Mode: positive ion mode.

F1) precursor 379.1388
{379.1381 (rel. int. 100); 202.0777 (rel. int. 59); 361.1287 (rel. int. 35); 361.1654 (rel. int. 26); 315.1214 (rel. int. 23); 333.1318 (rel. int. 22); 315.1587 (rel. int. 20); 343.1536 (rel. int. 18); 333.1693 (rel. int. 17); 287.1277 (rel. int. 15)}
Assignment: C19H23O8+; most likely C19H22O8 as [M+H]+. No structure assigned. It comes off at 291 s.
Fragment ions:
m/z 379.1381 precursor
m/z 361.1287 C19H21O7+ (H2O lost)
m/z 287.1277 C17H19O4+ (C2H4O4 lost)

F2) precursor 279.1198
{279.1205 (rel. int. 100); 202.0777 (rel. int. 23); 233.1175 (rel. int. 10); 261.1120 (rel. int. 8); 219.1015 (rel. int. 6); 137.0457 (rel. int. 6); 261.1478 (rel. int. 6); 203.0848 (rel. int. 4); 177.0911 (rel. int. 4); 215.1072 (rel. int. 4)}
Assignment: Ion formula probably C13H20NaO5+. Another ion of the same compound would help confirm this. It comes off at 319 s.

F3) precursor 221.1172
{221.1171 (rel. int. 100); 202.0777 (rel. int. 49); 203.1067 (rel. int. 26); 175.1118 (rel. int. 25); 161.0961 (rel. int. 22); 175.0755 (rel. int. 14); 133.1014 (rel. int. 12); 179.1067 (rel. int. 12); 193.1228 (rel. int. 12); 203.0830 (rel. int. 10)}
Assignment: Composition C13H17O3+; not identified further. It comes off at 302 s.
Fragment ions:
m/z 221.1171 precursor
m/z 203.1067 C13H15O2+ (H2O lost)
m/z 193.1228 C12H17O2+ (CO lost)
m/z 179.1067 C11H15O2+ (C2H2O lost)
m/z 175.1118 C12H15O+ (CH2O2 lost)
m/z 175.0755 C11H11O2+ (C2H6O lost)
m/z 161.0961 C11H13O+ (C2H4O2 lost)
m/z 133.1014 C10H13+ (C3H4O3 lost)

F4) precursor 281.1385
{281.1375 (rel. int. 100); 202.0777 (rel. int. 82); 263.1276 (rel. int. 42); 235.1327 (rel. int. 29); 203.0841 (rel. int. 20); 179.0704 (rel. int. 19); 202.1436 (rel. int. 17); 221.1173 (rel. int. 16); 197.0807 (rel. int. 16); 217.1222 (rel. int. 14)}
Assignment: Ion formula probably C15H21O5+. The call may need more than this one scan. It comes off at 310 s.
Fragment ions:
m/z 281.1375 precursor
m/z 263.1276 C15H19O4+ (H2O lost)
m/z 235.1327 C14H19O3+ (CH2O2 lost)
m/z 221.1173 C13H17O3+ (C2H4O2 lost)
m/z 217.1222 C14H17O2+ (CH2O2 + H2O lost)
m/z 197.0807 C10H13O4+ (C5H8O lost)
m/z 179.0704 C10H11O3+

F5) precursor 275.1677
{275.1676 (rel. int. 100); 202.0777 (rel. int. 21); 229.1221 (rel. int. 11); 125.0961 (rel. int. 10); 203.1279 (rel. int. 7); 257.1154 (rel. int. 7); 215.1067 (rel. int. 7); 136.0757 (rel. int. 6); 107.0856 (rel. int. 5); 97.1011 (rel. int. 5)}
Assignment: Fragments with one fitting formula: 125.0961 C8H13O+, 97.1011 C7H13+. It comes off at 300 s.

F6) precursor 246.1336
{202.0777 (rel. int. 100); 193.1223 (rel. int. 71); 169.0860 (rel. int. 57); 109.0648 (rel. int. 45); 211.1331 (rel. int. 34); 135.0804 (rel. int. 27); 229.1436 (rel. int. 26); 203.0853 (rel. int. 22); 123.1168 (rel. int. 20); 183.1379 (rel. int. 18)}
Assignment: C11H20NO5+; most likely C11H16O5 as [M+NH4]+. No structure assigned. It comes off at 295 s.

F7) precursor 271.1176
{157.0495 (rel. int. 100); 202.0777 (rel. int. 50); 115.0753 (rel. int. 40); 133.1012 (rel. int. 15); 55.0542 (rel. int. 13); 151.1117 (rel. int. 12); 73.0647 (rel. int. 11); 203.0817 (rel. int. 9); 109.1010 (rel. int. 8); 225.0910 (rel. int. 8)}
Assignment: C13H19O6+; most likely C13H18O6 as [M+H]+. No structure assigned. It comes off at 304 s.
Fragment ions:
m/z 157.0495 C7H9O4+
m/z 151.1117 C10H15O+
m/z 133.1012 C10H13+
m/z 115.0753 C6H11O2+
m/z 109.1010 C8H13+
m/z 73.0647 C4H9O+
m/z 55.0542 C4H7+

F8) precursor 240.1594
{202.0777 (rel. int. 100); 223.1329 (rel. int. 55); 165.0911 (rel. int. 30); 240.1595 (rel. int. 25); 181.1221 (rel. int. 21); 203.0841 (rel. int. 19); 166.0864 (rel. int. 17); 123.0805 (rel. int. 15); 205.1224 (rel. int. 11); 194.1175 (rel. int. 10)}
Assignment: Composition C13H22NO3+; not identified further. It comes off at 301 s.
Fragment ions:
m/z 240.1595 precursor
m/z 223.1329 C13H19O3+ (NH3 lost)
m/z 205.1224 C13H17O2+ (H2O + NH3 lost)
m/z 194.1175 C11H16NO2+ (C2H6O lost)
m/z 181.1221 C11H17O2+ (C2H5NO lost)
m/z 166.0864 C9H12NO2+ (C4H10O lost)
m/z 165.0911 C10H13O2+ (C3H9NO lost)

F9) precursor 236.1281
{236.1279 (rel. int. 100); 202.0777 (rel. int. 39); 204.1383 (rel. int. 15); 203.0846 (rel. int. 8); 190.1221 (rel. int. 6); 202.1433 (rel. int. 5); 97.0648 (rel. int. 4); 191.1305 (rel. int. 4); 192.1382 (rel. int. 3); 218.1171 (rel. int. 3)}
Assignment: Ion formula probably C13H18NO3+. It comes off at 310 s.

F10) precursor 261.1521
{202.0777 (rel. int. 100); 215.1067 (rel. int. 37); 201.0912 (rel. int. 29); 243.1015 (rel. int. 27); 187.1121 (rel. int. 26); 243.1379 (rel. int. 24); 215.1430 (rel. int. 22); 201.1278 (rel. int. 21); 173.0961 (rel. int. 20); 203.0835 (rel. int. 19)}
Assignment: Reads as calcium adduct ion (CaC15H25O+). It comes off at 292 s.

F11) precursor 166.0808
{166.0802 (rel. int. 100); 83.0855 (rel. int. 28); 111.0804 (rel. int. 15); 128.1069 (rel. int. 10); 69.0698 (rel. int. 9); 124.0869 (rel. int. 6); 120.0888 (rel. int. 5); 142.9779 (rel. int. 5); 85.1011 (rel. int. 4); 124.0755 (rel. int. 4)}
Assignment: Unassigned. It comes off at 314 s.

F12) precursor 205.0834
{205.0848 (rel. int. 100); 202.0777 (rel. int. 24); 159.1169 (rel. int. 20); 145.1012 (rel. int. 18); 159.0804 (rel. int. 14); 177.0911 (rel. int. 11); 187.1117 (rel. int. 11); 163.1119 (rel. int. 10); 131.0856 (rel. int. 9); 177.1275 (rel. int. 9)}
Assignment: Ion formula probably C10H14NaO3+. It comes off at 297 s.

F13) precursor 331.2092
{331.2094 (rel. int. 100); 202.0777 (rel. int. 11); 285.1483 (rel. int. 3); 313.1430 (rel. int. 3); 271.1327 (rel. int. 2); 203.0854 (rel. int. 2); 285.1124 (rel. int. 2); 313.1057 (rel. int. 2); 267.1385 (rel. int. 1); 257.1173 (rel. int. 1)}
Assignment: Reads as calcium adduct ion (CaC15H35N2OS+). It comes off at 304 s.

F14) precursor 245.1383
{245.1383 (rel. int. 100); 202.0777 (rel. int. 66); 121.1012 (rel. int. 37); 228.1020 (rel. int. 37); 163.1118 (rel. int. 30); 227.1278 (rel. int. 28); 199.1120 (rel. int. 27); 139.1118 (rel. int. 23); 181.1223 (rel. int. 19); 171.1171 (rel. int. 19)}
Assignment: Ion formula probably C12H21O5+. It comes off at 300 s.

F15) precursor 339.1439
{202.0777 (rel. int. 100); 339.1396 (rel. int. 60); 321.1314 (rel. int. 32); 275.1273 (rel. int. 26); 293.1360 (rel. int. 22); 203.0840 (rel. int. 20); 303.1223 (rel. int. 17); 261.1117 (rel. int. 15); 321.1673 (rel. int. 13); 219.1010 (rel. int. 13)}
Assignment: Mass differences fit 2 H2O to 303.1223, CH2O2 + H2O to 275.1273. It comes off at 303 s.

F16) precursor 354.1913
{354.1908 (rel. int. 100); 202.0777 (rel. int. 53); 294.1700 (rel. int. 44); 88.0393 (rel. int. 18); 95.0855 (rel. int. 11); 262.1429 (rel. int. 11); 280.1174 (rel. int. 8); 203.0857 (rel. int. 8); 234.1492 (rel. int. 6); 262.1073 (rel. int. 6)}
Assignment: Ion formula probably C18H28NO6+. It comes off at 317 s.
Fragment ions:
m/z 354.1908 precursor
m/z 294.1700 C16H24NO4+ (C2H4O2 lost)
m/z 280.1174 C14H18NO5+ (C4H10O lost)
m/z 262.1429 C15H20NO3+ (C3H8O3 lost)
m/z 234.1492 C14H20NO2+
m/z 95.0855 C7H11+
m/z 88.0393 C3H6NO2+

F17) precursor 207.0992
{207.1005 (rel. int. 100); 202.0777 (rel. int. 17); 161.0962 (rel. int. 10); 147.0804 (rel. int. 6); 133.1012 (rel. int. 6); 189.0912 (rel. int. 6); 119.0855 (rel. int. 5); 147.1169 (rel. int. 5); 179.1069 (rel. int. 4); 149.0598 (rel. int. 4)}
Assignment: Ion formula probably C10H16NaO3+. It comes off at 290 s.

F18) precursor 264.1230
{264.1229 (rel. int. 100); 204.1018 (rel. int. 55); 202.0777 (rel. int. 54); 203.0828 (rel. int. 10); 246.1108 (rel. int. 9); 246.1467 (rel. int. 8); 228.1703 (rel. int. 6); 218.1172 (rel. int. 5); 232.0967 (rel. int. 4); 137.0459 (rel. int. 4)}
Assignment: Ion formula probably C14H18NO4+. The call may need more than this one scan. It comes off at 291 s.

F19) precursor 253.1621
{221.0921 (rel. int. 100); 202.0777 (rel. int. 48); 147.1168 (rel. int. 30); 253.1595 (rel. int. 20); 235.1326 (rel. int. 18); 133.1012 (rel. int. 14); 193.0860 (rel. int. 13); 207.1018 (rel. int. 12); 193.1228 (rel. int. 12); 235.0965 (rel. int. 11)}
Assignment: Fragments with one fitting formula: 147.1168 C11H15+, 133.1012 C10H13+. It comes off at 297 s.

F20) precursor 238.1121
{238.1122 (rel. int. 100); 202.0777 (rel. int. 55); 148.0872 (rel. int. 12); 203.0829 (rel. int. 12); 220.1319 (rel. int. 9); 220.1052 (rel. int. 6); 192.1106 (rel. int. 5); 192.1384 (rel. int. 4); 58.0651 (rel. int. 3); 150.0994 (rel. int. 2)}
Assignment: Ion formula probably C10H16N5S+. This scan alone may not settle the call. It comes off at 317 s.

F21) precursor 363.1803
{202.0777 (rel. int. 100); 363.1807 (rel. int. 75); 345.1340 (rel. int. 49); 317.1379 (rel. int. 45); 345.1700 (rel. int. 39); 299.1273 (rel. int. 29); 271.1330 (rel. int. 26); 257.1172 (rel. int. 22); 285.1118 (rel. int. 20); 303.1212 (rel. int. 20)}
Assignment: C20H27O6+; most likely C20H26O6 as [M+H]+. No structure assigned. It comes off at 307 s.
Fragment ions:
m/z 363.1807 precursor
m/z 345.1700 C20H25O5+ (H2O lost)
m/z 317.1379 C18H21O5+ (C2H6O lost)
m/z 299.1273 C18H19O4+ (C2H8O2 lost)
m/z 285.1118 C17H17O4+ (C3H10O2 lost)
m/z 271.1330 C17H19O3+ (C3H8O3 lost)
m/z 257.1172 C16H17O3+

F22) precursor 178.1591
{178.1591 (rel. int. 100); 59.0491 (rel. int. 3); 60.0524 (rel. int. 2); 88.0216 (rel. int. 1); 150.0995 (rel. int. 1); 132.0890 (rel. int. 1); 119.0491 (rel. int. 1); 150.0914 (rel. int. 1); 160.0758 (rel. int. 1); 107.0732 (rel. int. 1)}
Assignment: Composition C12H20N+; not identified further. This scan alone may not settle the call. It comes off at 313 s.

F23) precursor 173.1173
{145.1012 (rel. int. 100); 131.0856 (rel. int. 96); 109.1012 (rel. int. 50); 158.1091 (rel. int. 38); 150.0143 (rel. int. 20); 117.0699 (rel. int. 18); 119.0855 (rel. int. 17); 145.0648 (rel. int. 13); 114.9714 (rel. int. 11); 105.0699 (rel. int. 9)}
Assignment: Composition C9H17O3+; not identified further. This scan alone may not settle the call. It comes off at 296 s.

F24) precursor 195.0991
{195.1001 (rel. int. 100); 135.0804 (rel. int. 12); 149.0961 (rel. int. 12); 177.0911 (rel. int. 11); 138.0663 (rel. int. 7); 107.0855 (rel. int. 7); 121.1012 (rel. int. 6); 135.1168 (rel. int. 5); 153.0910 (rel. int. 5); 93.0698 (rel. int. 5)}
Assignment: Ion formula probably C9H16NaO3+. It comes off at 295 s.

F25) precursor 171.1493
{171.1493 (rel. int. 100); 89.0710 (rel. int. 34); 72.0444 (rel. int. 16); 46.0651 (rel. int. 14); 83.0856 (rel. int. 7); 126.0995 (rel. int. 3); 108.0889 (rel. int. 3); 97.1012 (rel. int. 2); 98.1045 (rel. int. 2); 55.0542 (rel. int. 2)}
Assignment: [M+H]+ of C9H18N2O, probably 3-Cyclohexyl-1,1-dimethylurea, CN(C)C(=O)NC1CCCCC1. It comes off at 310 s.
Fragment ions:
m/z 171.1493 precursor
m/z 97.1012 C7H13+ (C2H6N2O lost)
m/z 89.0710 C3H9N2O+ (C6H10 lost)
m/z 83.0856 C6H11+ (piece *C1CCCCC1)
m/z 72.0444 C3H6NO+ (C6H13N lost)
m/z 55.0542 C4H7+
m/z 46.0651 C2H8N+
Ranked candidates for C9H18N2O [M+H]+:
3-Cyclohexyl-1,1-dimethylurea, CN(C)C(=O)NC1CCCCC1 88%
something else 12%

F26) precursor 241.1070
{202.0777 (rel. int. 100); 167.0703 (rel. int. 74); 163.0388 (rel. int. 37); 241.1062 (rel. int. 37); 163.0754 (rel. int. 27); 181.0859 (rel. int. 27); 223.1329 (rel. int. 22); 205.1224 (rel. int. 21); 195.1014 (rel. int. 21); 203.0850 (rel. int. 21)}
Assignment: Composition C12H17O5+; not identified further. It comes off at 289 s.
Fragment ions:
m/z 241.1062 precursor
m/z 195.1014 C11H15O3+ (CH2O2 lost)
m/z 181.0859 C10H13O3+ (C2H4O2 lost)
m/z 167.0703 C9H11O3+ (C3H6O2 lost)
m/z 163.0754 C10H11O2+ (C2H6O3 lost)
m/z 163.0388 C9H7O3+ (C3H10O2 lost)

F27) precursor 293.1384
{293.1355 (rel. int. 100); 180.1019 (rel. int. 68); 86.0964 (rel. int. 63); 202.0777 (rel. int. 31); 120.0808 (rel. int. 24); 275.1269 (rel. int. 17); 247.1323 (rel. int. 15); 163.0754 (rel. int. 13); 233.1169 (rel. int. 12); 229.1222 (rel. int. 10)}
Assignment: Mass differences fit H2O to 275.1269, CH2O2 to 247.1323, C2H4O2 to 233.1169, CH2O2 + H2O to 229.1222. Fragments with one fitting formula: 120.0808 C8H10N+, 86.0964 C5H12N+. Possible markers: 120.0808 (phenylalanine immonium), 86.0964 (leucine or isoleucine immonium). It comes off at 299 s.

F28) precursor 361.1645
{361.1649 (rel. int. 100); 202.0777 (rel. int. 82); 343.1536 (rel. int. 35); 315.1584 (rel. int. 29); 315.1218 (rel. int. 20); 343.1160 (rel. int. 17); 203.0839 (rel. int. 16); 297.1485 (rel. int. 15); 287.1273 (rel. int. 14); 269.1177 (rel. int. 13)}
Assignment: C20H25O6+; most likely C20H24O6 as [M+H]+. No structure assigned. It comes off at 303 s.
Fragment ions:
m/z 361.1649 precursor
m/z 343.1536 C20H23O5+ (H2O lost)
m/z 315.1584 C19H23O4+ (CH2O2 lost)
m/z 315.1218 C18H19O5+ (C2H6O lost)
m/z 297.1485 C19H21O3+ (CH2O2 + H2O lost)
m/z 287.1273 C17H19O4+ (C3H6O2 lost)
m/z 269.1177 C17H17O3+ (C3H8O3 lost)

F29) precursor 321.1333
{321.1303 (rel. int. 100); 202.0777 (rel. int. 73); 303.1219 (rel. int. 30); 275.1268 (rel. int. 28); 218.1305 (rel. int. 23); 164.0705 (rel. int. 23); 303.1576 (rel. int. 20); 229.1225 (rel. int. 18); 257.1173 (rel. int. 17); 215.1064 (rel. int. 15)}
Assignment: Mass differences fit H2O to 303.1219, CH2O2 to 275.1268, CH2O2 + H2O to 257.1173. It comes off at 302 s.

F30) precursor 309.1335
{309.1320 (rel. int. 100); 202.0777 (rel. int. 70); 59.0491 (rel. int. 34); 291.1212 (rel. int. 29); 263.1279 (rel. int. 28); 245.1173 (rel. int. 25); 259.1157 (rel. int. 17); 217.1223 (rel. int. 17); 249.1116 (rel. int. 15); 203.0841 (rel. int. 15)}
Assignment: C16H21O6+; most likely C16H20O6 as [M+H]+. No structure assigned. This scan alone may not settle the call. It comes off at 306 s.
Fragment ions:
m/z 309.1320 precursor
m/z 263.1279 C15H19O4+ (CH2O2 lost)
m/z 249.1116 C14H17O4+ (C2H4O2 lost)
m/z 245.1173 C15H17O3+ (CH2O2 + H2O lost)
m/z 217.1223 C14H17O2+ (C2H4O4 lost)
m/z 59.0491 C3H7O+

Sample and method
Listed for the study as a whole: Synechococcus, environmental samples
Mass spectrometer: Orbitrap Exploris 480
Study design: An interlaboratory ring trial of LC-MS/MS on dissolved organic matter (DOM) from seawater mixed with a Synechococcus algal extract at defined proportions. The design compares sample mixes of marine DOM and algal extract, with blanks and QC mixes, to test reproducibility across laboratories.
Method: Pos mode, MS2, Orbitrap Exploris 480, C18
Material: DOM extract with high algal extract (45 ug)
Title: DOM Interlab Ring Trial LCMS - Lab 26
Repository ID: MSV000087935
